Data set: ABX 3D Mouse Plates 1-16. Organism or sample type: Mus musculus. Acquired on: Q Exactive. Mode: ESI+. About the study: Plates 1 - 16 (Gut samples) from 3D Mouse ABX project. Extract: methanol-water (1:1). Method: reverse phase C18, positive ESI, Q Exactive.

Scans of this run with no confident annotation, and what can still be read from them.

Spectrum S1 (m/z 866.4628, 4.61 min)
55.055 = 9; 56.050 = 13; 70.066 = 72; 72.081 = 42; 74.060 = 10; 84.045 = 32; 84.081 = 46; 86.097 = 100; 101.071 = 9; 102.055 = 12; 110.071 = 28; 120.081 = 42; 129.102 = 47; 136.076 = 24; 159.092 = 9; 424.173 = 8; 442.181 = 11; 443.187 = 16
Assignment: By mass alone: 159.092 C10H11N2+, 136.076 C8H10NO+, 120.081 C8H10N+, 110.071 C5H8N3+, 102.055 C4H8NO2+, 101.071 C4H9N2O+, 86.097 C5H12N+, 84.081 C5H10N+, 84.045 C4H6NO+, 74.060 C3H8NO+, 72.081 C4H10N+, 70.066 C4H8N+, 56.050 C3H6N+, 55.055 C4H7+. Formula: undetermined. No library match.

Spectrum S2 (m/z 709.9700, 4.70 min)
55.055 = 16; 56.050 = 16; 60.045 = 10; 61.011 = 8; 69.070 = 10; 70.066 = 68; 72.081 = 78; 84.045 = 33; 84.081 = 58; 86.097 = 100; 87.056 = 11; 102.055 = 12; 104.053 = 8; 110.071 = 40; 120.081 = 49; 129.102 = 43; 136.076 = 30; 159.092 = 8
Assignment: By mass alone: 159.092 C10H11N2+, 136.076 C8H10NO+, 120.081 C8H10N+, 110.071 C5H8N3+, 102.055 C4H8NO2+, 87.056 C3H7N2O+, 86.097 C5H12N+, 84.081 C5H10N+, 84.045 C4H6NO+, 72.081 C4H10N+, 70.066 C4H8N+, 69.070 C5H9+, 60.045 C2H6NO+, 56.050 C3H6N+, 55.055 C4H7+. Formula: undetermined. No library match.

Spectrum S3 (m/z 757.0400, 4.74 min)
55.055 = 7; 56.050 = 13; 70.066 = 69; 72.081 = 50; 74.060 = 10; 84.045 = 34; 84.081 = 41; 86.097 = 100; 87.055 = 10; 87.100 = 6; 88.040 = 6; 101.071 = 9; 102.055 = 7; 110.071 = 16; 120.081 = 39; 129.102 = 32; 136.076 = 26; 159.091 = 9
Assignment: By mass alone: 136.076 C8H10NO+, 120.081 C8H10N+, 110.071 C5H8N3+, 102.055 C4H8NO2+, 101.071 C4H9N2O+, 88.040 C3H6NO2+, 87.055 C3H7N2O+, 86.097 C5H12N+, 84.081 C5H10N+, 84.045 C4H6NO+, 74.060 C3H8NO+, 72.081 C4H10N+, 70.066 C4H8N+, 56.050 C3H6N+, 55.055 C4H7+. Formula: undetermined. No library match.

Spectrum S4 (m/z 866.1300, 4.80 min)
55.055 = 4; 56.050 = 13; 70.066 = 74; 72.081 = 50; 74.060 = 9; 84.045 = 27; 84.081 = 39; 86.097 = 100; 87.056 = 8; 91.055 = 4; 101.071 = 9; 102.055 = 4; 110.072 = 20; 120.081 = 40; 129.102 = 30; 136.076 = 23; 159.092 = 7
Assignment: By mass alone: 159.092 C10H11N2+, 136.076 C8H10NO+, 120.081 C8H10N+, 110.072 C5H8N3+, 101.071 C4H9N2O+, 87.056 C3H7N2O+, 86.097 C5H12N+, 84.081 C5H10N+, 84.045 C4H6NO+, 74.060 C3H8NO+, 72.081 C4H10N+, 70.066 C4H8N+, 56.050 C3H6N+. Formula: undetermined. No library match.

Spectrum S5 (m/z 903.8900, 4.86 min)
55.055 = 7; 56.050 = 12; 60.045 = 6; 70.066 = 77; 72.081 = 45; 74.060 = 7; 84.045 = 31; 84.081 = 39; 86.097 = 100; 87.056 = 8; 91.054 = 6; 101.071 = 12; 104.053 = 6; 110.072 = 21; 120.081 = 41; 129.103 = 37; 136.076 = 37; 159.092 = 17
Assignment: By mass alone: 159.092 C10H11N2+, 136.076 C8H10NO+, 120.081 C8H10N+, 110.072 C5H8N3+, 101.071 C4H9N2O+, 91.054 C7H7+, 87.056 C3H7N2O+, 86.097 C5H12N+, 84.081 C5H10N+, 84.045 C4H6NO+, 74.060 C3H8NO+, 72.081 C4H10N+, 70.066 C4H8N+, 60.045 C2H6NO+, 56.050 C3H6N+, 55.055 C4H7+. Formula: undetermined. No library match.

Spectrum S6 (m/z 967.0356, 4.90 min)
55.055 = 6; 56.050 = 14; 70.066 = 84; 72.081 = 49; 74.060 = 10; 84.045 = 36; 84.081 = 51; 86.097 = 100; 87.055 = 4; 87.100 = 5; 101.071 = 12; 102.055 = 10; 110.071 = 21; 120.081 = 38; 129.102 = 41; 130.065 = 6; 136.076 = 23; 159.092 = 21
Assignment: By mass alone: 159.092 C10H11N2+, 136.076 C8H10NO+, 130.065 C9H8N+, 120.081 C8H10N+, 110.071 C5H8N3+, 102.055 C4H8NO2+, 101.071 C4H9N2O+, 86.097 C5H12N+, 84.081 C5H10N+, 84.045 C4H6NO+, 74.060 C3H8NO+, 72.081 C4H10N+, 70.066 C4H8N+, 56.050 C3H6N+, 55.055 C4H7+. Formula: undetermined. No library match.

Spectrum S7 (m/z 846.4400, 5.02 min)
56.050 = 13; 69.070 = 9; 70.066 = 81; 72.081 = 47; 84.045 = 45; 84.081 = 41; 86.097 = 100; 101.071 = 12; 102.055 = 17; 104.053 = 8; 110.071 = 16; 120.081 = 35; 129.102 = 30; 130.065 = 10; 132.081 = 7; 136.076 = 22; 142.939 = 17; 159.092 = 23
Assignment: By mass alone: 159.092 C10H11N2+, 136.076 C8H10NO+, 132.081 C9H10N+, 130.065 C9H8N+, 120.081 C8H10N+, 110.071 C5H8N3+, 102.055 C4H8NO2+, 101.071 C4H9N2O+, 86.097 C5H12N+, 84.081 C5H10N+, 84.045 C4H6NO+, 72.081 C4H10N+, 70.066 C4H8N+, 69.070 C5H9+, 56.050 C3H6N+. Formula: undetermined. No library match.

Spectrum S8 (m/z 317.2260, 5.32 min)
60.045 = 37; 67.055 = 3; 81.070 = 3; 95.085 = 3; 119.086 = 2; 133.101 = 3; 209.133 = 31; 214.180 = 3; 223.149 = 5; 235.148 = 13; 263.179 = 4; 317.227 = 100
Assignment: By mass alone: 133.101 C10H13+, 119.086 C9H11+, 95.085 C7H11+, 81.070 C6H9+, 67.055 C5H7+, 60.045 C2H6NO+. Formula: undetermined. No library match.

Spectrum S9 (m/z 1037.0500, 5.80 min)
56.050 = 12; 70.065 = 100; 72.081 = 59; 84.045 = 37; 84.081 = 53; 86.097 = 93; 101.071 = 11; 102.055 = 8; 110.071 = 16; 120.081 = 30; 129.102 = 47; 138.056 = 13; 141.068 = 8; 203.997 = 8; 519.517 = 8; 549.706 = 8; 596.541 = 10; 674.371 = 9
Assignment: By mass alone: 138.056 C7H8NO2+, 120.081 C8H10N+, 110.071 C5H8N3+, 102.055 C4H8NO2+, 101.071 C4H9N2O+, 86.097 C5H12N+, 84.081 C5H10N+, 84.045 C4H6NO+, 72.081 C4H10N+, 70.065 C4H8N+, 56.050 C3H6N+. Formula: undetermined. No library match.

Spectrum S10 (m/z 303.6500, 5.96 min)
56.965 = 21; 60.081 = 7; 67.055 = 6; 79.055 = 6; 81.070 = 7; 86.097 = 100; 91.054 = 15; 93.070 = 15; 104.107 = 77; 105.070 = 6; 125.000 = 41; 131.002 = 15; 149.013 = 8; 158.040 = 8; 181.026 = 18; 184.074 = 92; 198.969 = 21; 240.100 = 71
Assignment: By mass alone: 93.070 C7H9+, 91.054 C7H7+, 86.097 C5H12N+, 81.070 C6H9+, 79.055 C6H7+, 67.055 C5H7+, 60.081 C3H10N+. Formula: undetermined. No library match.

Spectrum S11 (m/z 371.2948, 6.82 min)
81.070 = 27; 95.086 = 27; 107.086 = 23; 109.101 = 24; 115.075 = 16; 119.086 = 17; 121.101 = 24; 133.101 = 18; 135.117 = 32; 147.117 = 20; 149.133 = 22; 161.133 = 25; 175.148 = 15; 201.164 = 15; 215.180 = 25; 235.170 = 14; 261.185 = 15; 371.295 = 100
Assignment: [M+H-2H2O]+ of C25H42O4; probably Methyl Deoxycholate, COC(=O)CCC(C)C1CCC2C3CCC4CC(O)CCC4(C)C3CC(O)C12C or a near isomer. Class: Steroids and steroid derivatives.
Fragment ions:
81.070: C6H9+
95.086: C7H11+
107.086: C8H11+
109.101: C8H13+
115.075: C6H11O2+
119.086: C9H11+
121.101: C9H13+
133.101: C10H13+
135.117: C10H15+
147.117: C11H15+
149.133: C11H17+
161.133: C12H17+
175.148: C13H19+
201.164: C15H21+
215.180: C16H23+
235.170: C15H23O2+
261.185: C17H25O2+
371.295: precursor
Chance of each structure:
Methyl Deoxycholate, COC(=O)CCC(C)C1CCC2C3CCC4CC(O)CCC4(C)C3CC(O)C12C as [M+H-2H2O]+ (48%)
COC(=O)CCC(C)C1CCC2C3C(O)CC4CC(O)CCC4(C)C3CCC12C as [M+H-2H2O]+ (6%)
COC(=O)CCC(C)C1CCC2C3CCC4C=CCCC4(C)C3CC(O)C12C as [M+H-H2O]+ (5%)
COC(=O)CCC(C)C1CCC2C3CCC4CC(O)CCC4(C)C3C(O)CC12C as [M+H-2H2O]+ (5%)
CC(CCC(=O)O)C1(C)CCC2C3C(O)CC4CC(O)CCC4(C)C3CCC21C as [M+H-2H2O]+ (3%)
not listed (33%)
